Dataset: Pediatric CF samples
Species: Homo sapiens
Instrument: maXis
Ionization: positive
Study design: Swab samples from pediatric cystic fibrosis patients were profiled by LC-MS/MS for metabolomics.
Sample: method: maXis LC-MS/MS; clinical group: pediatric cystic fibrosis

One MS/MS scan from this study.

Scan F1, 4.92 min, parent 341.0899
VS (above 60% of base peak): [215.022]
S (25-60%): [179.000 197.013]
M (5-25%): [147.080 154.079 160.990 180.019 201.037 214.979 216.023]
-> Ranked ion formulas (unconfirmed): C13H17N4O5S+ 0.35. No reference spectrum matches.
